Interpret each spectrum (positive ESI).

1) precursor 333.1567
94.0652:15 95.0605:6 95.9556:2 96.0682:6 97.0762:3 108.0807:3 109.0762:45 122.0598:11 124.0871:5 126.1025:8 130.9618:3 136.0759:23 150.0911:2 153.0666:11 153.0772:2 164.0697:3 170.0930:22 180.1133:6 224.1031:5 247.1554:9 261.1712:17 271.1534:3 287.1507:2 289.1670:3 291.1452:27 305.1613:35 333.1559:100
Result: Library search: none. Formula candidates: C16H21N4O4+ (score 0.42, explains 100%). Losses from the precursor: CO to 305.1613, C2H2O to 291.1452, C3H2O3 to 247.1554. Small ions: 153.0772 C6H9N4O+, 153.0666 C7H9N2O2+, 150.0911 C9H12NO+, 136.0759 C8H10NO+, 126.1025 C6H12N3+, 124.0871 C6H10N3+, 122.0598 C7H8NO+, 109.0762 C6H9N2+, 108.0807 C7H10N+, 97.0762 C5H9N2+, 95.0605 C5H7N2+, 94.0652 C6H8N+. Retention time: 1.3 min.

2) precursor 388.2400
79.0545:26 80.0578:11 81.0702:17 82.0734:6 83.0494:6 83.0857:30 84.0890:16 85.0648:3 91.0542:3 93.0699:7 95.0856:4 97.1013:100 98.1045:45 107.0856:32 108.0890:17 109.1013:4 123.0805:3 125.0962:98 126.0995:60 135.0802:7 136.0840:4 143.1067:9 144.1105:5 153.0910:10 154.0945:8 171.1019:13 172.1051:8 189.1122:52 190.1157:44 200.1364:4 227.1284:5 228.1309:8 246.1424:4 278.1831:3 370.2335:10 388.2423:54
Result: The ion is C20H35O7+. What was isolated is the M+1 isotope of that ion. Retention time: 4.1 min.

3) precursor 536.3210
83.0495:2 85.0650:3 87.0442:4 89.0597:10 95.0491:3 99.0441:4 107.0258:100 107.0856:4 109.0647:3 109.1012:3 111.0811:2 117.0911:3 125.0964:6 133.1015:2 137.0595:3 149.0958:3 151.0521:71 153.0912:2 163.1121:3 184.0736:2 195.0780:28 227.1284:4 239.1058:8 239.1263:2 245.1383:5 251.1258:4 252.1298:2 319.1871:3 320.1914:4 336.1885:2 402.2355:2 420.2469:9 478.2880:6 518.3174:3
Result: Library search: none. No formula scored well. Small ions: 125.0964 C8H13O+, 89.0597 C4H9O2+. Retention time: 4.0 min.

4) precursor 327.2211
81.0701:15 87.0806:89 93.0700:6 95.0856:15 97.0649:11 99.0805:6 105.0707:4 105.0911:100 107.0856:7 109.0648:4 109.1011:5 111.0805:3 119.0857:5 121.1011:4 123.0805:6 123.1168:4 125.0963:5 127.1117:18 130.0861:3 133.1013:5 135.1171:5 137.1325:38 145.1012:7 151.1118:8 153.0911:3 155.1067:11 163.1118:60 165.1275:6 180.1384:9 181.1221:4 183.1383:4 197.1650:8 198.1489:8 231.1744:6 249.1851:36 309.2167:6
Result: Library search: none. No formula scored well. Small ions: 165.1275 C11H17O+, 163.1118 C11H15O+, 151.1118 C10H15O+, 137.1325 C10H17+, 127.1117 C8H15O+, 123.0805 C8H11O+, 107.0856 C8H11+, 105.0911 C5H13O2+, 99.0805 C6H11O+, 97.0649 C6H9O+, 95.0856 C7H11+, 93.0700 C7H9+, 87.0806 C5H11O+, 81.0701 C6H9+. Retention time: 3.9 min.

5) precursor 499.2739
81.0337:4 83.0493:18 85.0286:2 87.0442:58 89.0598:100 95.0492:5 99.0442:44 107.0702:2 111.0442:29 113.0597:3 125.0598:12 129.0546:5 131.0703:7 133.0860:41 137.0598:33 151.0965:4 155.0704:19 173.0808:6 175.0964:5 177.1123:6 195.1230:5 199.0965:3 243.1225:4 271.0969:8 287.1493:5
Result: Ion C22H43O12+, likely [M+H]+ of C22H42O12; structure open. Retention time: 2.7 min.
Candidates for C22H42O12 [M+H]+, with the chance of each: OCCOCCOCCOCCOC1COC2C(OCCOCCOCCOCCO)COC12: 0.41 | O=C(CCCCC(=O)OCCOCCOCCOCCO)OCCOCCOCCOCCO: 0.09 | something else: 0.50
Annotated peaks: 83.0493 C5H7O+ | 87.0442 C4H7O2+ | 89.0598 C4H9O2+ | 95.0492 C6H7O+ | 99.0442 C5H7O2+ | 111.0442 C6H7O2+ | 125.0598 C7H9O2+ | 129.0546 C6H9O3+ | 131.0703 C6H11O3+ | 133.0860 C6H13O3+ | 137.0598 C8H9O2+ | 151.0965 C6H15O4+ | 155.0704 C8H11O3+ | 173.0808 C8H13O4+ | 175.0964 C8H15O4+ | 177.1123 C8H17O4+ | 195.1230 C8H19O5+ | 271.0969 C16H15O4+

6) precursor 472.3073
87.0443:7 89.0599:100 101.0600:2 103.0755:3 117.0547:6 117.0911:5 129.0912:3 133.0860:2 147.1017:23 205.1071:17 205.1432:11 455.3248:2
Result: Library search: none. Formula candidates: C28H42NO5+ (score 0.62, explains 94%). If C28H42NO5+: fragments: 205.1432 C10H21O4+, 205.1071 C9H17O5+, 147.1017 C7H15O3+, 117.0911 C6H13O2+, 117.0547 C5H9O3+, 87.0443 C4H7O2+. Retention time: 3.8 min.

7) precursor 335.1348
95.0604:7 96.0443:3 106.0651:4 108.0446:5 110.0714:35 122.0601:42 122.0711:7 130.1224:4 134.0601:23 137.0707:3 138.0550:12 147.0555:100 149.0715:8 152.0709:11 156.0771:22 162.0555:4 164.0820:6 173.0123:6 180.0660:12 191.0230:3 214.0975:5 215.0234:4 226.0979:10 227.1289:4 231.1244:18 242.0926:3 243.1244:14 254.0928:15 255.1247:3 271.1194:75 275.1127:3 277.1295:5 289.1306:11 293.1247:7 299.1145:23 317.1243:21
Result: Ion C15H19N4O5+, likely [M+H]+ of C15H18N4O5; structure open. Likely class: Carboxylic acids and derivatives. Retention time: 0.5 min.
Candidates for C15H18N4O5 [M+H]+, with the chance of each: O=Cc1ccc(CO)n1CCC(=O)NC(Cc1cnc[nH]1)C(=O)O (in silico): 0.12 | Cc1ncc(CC(=O)NC(Cc2cnc[nH]2)C(=O)O)c(CO)c1O (in silico): 0.05 | something else: 0.83
Annotated peaks: 95.0604 C5H7N2+ | 106.0651 C7H8N+ | 108.0446 C6H6NO+ | 110.0714 C5H8N3+ | 122.0601 C7H8NO+ | 122.0711 C6H8N3+ | 134.0601 C8H8NO+ | 138.0550 C7H8NO2+ | 147.0555 C8H7N2O+ | 149.0715 C8H9N2O+ | 152.0709 C8H10NO2+ | 156.0771 C6H10N3O2+ | 164.0820 C8H10N3O+ | 180.0660 C9H10NO3+ | 214.0975 C12H12N3O+ | 226.0979 C13H12N3O+ | 231.1244 C12H15N4O+ | 243.1244 C13H15N4O+ | 254.0928 C14H12N3O2+ | 271.1194 C14H15N4O2+ | 277.1295 C13H17N4O3+ | 289.1306 C14H17N4O3+ | 293.1247 C13H17N4O4+ | 299.1145 C15H15N4O3+ | 317.1243 C15H17N4O4+

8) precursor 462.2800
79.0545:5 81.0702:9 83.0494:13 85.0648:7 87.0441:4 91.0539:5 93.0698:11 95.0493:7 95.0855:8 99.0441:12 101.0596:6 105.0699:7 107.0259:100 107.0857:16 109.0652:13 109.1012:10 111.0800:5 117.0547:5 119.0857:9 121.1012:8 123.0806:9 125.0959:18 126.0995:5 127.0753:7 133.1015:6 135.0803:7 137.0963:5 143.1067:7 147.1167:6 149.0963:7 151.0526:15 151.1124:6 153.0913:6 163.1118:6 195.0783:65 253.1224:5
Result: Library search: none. No formula scored well. Small ions: 163.1118 C11H15O+, 153.0913 C9H13O2+, 151.1124 C10H15O+, 149.0963 C10H13O+, 147.1167 C11H15+, 143.1067 C8H15O2+, 135.0803 C9H11O+, 133.1015 C10H13+, 127.0753 C7H11O2+, 125.0959 C8H13O+, 123.0806 C8H11O+, 121.1012 C9H13+, 119.0857 C9H11+, 117.0547 C5H9O3+, 109.1012 C8H13+, 109.0652 C7H9O+, 107.0857 C8H11+, 105.0699 C8H9+, 101.0596 C5H9O2+, 99.0441 C5H7O2+, 95.0855 C7H11+, 95.0493 C6H7O+, 93.0698 C7H9+, 91.0539 C7H7+, 85.0648 C5H9O+, 83.0494 C5H7O+, 81.0702 C6H9+, 79.0545 C6H7+. Retention time: 4.2 min.

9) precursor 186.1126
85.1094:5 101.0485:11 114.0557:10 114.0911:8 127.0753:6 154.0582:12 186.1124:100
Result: Ion C9H16NO3+, likely [M+H]+ of C9H15NO3; structure open. Retention time: 1.5 min.

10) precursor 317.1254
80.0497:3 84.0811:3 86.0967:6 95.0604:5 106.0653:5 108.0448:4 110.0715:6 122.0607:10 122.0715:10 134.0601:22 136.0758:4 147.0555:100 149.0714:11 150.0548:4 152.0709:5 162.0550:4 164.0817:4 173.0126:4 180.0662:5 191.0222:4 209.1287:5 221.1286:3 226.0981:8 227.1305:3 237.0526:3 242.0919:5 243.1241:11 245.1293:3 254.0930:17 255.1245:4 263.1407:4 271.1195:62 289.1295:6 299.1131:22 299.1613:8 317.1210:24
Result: Tentative composition C15H17N4O4+. Retention time: 0.5 min.
Annotated peaks: 86.0967 C5H12N+ | 95.0604 C5H7N2+ | 106.0653 C7H8N+ | 108.0448 C6H6NO+ | 110.0715 C5H8N3+ | 122.0607 C7H8NO+ | 122.0715 C6H8N3+ | 134.0601 C8H8NO+ | 147.0555 C8H7N2O+ | 149.0714 C8H9N2O+ | 152.0709 C8H10NO2+ | 180.0662 C9H10NO3+ | 226.0981 C13H12N3O+ | 242.0919 C13H12N3O2+ | 243.1241 C13H15N4O+ | 254.0930 C14H12N3O2+ | 271.1195 C14H15N4O2+ | 289.1295 C14H17N4O3+ | 299.1131 C15H15N4O3+ | 317.1210 C15H17N4O4+ precursor

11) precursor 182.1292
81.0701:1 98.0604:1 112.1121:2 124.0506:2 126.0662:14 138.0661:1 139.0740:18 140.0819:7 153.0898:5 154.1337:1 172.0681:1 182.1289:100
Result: Ion C9H16N3O+, likely [M+H]+ of C9H15N3O; structure open. Retention time: 2.5 min.
Annotated peaks: 112.1121 C7H14N+ | 124.0506 C5H6N3O+ | 126.0662 C5H8N3O+ | 139.0740 C6H9N3O+• | 140.0819 C6H10N3O+ | 153.0898 C7H11N3O+• | 154.1337 C8H16N3+ | 182.1289 C9H16N3O+ precursor

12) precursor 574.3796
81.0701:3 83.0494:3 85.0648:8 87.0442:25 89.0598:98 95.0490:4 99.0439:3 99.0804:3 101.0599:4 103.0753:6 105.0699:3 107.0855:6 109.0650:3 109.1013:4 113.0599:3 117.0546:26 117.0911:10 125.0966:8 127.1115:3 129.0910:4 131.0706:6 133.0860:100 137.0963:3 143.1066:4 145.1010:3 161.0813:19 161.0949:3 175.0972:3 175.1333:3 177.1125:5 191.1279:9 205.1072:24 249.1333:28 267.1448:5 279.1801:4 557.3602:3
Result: Ion C26H56NO12+, likely [M+NH4]+ of C26H52O12; structure open. Retention time: 4.1 min.
Annotated peaks: 85.0648 C5H9O+ | 87.0442 C4H7O2+ | 89.0598 C4H9O2+ | 95.0490 C6H7O+ | 103.0753 C5H11O2+ | 107.0855 C8H11+ | 117.0546 C5H9O3+ | 117.0911 C6H13O2+ | 125.0966 C8H13O+ | 129.0910 C7H13O2+ | 131.0706 C6H11O3+ | 133.0860 C6H13O3+ | 143.1066 C8H15O2+ | 161.0813 C7H13O4+ | 177.1125 C8H17O4+ | 191.1279 C9H19O4+ | 205.1072 C9H17O5+ | 249.1333 C11H21O6+ | 267.1448 C11H23O7+ | 279.1801 C13H27O6+

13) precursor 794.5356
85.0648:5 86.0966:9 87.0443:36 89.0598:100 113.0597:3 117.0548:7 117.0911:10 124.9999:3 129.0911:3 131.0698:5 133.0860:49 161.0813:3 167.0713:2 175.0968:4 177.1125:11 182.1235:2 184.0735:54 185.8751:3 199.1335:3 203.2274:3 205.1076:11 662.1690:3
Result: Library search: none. No formula scored well. Small ions: 133.0860 C6H13O3+, 117.0911 C6H13O2+, 117.0548 C5H9O3+, 89.0598 C4H9O2+, 87.0443 C4H7O2+, 86.0966 C5H12N+. Retention time: 4.3 min.

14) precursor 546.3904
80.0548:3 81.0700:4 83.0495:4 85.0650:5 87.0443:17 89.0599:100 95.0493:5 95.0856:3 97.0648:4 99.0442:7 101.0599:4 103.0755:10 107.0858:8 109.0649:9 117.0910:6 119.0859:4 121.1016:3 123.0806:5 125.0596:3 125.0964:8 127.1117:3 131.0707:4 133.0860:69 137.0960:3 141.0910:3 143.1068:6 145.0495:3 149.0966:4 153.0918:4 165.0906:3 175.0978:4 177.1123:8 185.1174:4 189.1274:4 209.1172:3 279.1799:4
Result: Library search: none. No formula scored well. Small ions: 143.1068 C8H15O2+, 133.0860 C6H13O3+, 125.0964 C8H13O+, 117.0910 C6H13O2+, 109.0649 C7H9O+, 107.0858 C8H11+, 103.0755 C5H11O2+, 99.0442 C5H7O2+, 89.0599 C4H9O2+, 87.0443 C4H7O2+, 85.0650 C5H9O+. Retention time: 3.8 min.

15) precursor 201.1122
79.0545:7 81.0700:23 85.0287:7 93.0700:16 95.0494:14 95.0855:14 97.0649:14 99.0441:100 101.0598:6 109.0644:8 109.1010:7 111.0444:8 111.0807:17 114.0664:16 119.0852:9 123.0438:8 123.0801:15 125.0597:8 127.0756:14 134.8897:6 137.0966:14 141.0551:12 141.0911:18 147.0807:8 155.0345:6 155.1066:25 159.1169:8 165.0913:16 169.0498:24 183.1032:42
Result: Ion C10H17O4+, likely [M+H]+ of C10H16O4; structure open. Retention time: 1.4 min.
Candidates for C10H16O4 [M+H]+, with the chance of each: 6,9-dioxo-decanoic acid, CC(=O)CCC(=O)CCCCC(=O)O: 0.31 | something else: 0.69
Annotated peaks: 79.0545 C6H7+ | 81.0700 C6H9+ | 85.0287 C4H5O2+ | 93.0700 C7H9+ | 95.0494 C6H7O+ | 95.0855 C7H11+ | 97.0649 C6H9O+ | 99.0441 C5H7O2+ | 101.0598 C5H9O2+ | 109.0644 C7H9O+ | 109.1010 C8H13+ | 111.0444 C6H7O2+ | 111.0807 C7H11O+ | 119.0852 C9H11+ | 123.0438 C7H7O2+ | 123.0801 C8H11O+ | 125.0597 C7H9O2+ | 127.0756 C7H11O2+ | 137.0966 C9H13O+ | 141.0551 C7H9O3+ | 141.0911 C8H13O2+ | 147.0807 C10H11O+ | 155.1066 C9H15O2+ | 165.0913 C10H13O2+

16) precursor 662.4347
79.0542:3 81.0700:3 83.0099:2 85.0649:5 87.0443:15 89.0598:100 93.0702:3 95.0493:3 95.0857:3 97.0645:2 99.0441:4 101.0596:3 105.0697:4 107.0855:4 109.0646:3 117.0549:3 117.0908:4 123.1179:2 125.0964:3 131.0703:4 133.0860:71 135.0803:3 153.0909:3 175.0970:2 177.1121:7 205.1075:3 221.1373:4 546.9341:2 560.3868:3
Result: Ion C30H64NO14+, likely [M+NH4]+ of C30H60O14; structure open. Retention time: 4.2 min.
Annotated peaks: 85.0649 C5H9O+ | 87.0443 C4H7O2+ | 89.0598 C4H9O2+ | 99.0441 C5H7O2+ | 107.0855 C8H11+ | 117.0908 C6H13O2+ | 133.0860 C6H13O3+ | 177.1121 C8H17O4+

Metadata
Source given for the study: Homo sapiens
Mass spectrometer: Q Exactive
Preparation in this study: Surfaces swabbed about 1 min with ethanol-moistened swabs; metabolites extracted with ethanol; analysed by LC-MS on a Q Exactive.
Material: surface swab
Extract: ethanol
Setting: house
Study: Homechem LCMS data
MassIVE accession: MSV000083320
